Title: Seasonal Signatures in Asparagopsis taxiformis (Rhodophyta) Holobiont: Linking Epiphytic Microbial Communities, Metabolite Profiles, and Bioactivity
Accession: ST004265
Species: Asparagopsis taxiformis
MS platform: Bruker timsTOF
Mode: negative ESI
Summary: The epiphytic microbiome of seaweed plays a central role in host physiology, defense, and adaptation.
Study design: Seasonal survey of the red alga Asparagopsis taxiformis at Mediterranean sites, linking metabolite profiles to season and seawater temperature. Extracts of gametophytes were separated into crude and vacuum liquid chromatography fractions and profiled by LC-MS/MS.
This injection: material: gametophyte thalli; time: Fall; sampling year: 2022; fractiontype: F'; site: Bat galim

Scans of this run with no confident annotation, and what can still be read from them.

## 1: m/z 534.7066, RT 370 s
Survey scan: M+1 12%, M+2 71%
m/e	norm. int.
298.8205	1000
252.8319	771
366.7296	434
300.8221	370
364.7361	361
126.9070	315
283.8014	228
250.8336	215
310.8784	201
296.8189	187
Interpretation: Likely inorganic or metal-containing ion.

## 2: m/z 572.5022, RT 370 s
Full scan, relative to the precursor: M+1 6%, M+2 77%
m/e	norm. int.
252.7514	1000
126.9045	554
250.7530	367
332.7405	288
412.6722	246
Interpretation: Likely inorganic or metal-containing ion.

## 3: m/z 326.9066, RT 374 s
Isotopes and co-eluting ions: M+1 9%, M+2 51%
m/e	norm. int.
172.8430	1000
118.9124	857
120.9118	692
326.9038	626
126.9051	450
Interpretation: Likely inorganic or metal-containing ion.

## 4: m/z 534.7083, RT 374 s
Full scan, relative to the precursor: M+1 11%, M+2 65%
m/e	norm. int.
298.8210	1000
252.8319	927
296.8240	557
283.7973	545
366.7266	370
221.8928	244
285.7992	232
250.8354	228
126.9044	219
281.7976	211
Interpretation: Likely inorganic or metal-containing ion.

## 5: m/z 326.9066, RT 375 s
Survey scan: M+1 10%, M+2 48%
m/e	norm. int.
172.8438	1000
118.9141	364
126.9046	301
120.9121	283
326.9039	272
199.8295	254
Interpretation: Likely inorganic or metal-containing ion.

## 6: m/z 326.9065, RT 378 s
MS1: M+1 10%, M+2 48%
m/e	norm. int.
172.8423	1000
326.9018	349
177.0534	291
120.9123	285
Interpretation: Likely inorganic or metal-containing ion. A better scan would help confirm this.

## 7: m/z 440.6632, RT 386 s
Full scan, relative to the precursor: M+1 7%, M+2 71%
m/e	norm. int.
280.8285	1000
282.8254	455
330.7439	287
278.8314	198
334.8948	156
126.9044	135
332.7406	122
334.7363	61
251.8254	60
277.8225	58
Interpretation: Likely inorganic or metal-containing ion.

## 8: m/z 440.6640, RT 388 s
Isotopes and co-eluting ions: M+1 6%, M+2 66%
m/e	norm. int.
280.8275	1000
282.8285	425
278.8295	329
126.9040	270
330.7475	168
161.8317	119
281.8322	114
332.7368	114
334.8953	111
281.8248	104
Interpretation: Likely inorganic or metal-containing ion.

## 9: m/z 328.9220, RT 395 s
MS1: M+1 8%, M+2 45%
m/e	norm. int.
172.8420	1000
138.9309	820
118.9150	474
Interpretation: Likely inorganic or metal-containing ion. A better scan would help confirm this.

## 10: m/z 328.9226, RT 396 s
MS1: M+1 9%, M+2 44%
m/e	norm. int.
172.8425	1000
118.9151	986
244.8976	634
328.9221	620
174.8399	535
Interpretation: Likely inorganic or metal-containing ion.

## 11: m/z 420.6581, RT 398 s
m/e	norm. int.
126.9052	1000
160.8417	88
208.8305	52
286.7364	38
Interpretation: Likely inorganic or metal-containing ion.

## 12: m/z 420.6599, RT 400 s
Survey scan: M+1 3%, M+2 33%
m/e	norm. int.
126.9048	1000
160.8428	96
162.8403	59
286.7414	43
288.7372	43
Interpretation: Likely inorganic or metal-containing ion.

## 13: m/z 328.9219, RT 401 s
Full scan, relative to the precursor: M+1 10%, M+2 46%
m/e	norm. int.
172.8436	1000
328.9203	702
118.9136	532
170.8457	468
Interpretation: Likely inorganic or metal-containing ion. A better scan would help confirm this.

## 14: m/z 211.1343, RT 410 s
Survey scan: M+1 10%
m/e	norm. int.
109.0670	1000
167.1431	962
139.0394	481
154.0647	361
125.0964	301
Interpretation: Composition C12H19O3-; not identified further. A better scan would help confirm this.

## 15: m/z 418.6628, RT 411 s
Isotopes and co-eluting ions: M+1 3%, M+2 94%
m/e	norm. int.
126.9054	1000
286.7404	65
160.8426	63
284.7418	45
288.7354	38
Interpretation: Likely inorganic or metal-containing ion.

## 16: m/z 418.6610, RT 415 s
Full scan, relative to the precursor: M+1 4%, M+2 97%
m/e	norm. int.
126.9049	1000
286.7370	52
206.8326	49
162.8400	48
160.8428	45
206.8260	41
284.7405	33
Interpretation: Likely inorganic or metal-containing ion.

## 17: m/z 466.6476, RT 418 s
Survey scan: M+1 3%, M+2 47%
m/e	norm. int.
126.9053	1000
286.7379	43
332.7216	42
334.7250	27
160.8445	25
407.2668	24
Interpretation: Likely inorganic or metal-containing ion.

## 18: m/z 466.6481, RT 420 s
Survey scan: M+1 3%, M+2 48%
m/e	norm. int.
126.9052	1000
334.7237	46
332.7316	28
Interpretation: Likely inorganic or metal-containing ion.

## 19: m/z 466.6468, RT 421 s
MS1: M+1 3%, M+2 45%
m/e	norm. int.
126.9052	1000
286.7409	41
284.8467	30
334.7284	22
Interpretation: Likely inorganic or metal-containing ion.

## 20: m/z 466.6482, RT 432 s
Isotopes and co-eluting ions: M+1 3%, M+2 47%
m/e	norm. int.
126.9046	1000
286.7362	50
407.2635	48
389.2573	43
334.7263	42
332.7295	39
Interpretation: Likely inorganic or metal-containing ion.

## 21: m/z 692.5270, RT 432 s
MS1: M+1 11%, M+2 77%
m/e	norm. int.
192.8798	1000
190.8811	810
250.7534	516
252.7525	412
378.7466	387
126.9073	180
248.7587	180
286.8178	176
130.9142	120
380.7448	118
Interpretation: Likely inorganic or metal-containing ion.

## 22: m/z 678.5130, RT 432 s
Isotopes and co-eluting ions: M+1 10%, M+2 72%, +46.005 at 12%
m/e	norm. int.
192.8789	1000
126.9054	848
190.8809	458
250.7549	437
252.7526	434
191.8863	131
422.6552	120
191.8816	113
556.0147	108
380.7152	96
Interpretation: Likely inorganic or metal-containing ion.

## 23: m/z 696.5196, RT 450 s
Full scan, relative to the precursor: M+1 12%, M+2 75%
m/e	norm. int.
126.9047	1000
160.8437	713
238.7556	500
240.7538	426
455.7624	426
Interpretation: Likely inorganic or metal-containing ion. A better scan would help confirm this.

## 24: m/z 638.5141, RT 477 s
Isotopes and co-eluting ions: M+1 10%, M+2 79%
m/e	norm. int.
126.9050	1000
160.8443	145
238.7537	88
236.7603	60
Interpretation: Likely inorganic or metal-containing ion.

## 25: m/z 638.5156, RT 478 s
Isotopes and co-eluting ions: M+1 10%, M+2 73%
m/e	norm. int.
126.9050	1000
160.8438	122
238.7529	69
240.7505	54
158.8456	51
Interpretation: Likely inorganic or metal-containing ion.

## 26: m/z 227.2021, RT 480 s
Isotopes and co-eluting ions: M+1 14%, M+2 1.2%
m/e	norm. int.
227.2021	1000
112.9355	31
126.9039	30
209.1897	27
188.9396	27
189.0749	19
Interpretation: Best ion formula, uncertain: C14H27O2-.

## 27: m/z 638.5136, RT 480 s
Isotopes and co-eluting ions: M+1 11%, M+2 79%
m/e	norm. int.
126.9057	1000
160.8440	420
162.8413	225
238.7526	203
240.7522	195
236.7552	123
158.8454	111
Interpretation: Likely inorganic or metal-containing ion.

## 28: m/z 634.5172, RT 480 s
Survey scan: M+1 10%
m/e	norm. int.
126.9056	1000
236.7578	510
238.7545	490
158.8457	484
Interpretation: Likely inorganic or metal-containing ion. A better scan would help confirm this.

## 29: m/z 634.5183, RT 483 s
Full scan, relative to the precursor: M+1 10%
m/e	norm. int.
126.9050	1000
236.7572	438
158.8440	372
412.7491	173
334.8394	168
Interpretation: Likely inorganic or metal-containing ion. A better scan would help confirm this.

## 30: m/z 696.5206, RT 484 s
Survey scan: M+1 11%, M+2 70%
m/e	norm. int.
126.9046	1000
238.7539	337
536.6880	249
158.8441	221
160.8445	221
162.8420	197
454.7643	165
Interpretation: Likely inorganic or metal-containing ion.

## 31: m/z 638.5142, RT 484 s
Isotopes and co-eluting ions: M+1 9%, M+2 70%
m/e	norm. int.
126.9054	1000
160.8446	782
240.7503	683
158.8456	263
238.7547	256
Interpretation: Likely inorganic or metal-containing ion.

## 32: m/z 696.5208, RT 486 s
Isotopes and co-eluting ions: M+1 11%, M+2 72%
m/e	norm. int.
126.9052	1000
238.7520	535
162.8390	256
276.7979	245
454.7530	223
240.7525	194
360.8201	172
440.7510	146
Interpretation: Likely inorganic or metal-containing ion.

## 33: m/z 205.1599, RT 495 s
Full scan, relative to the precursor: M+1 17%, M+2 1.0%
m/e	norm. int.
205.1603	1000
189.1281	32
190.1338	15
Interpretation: [M-H]- of C14H22O; best candidate, uncertain: 2,4-di-tert-Butylphenol, CC(C)(C)c1ccc(O)c(C(C)(C)C)c1. Likely class: Benzene and substituted derivatives.
Candidates for C14H22O [M-H]-, with the chance of each: 2,4-di-tert-Butylphenol, CC(C)(C)c1ccc(O)c(C(C)(C)C)c1 (54%); 2,6-Di-tert-butylphenol, CC(C)(C)c1cccc(C(C)(C)C)c1O (9%); 2,5-Di-tert-butylphenol, CC(C)(C)c1ccc(C(C)(C)C)c(O)c1 (6%); something else (31%)
Peak formulas, by exact mass: 189.1281 C13H17O- loss of CH4; 205.1603 precursor

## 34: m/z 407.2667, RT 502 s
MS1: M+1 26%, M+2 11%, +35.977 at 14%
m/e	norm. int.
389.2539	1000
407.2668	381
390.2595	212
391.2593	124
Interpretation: Best ion formula, uncertain: C20H39O8-. A better scan would help confirm this.
Peak formulas, by exact mass: 389.2539 C20H37O7- loss of H2O; 407.2668 precursor
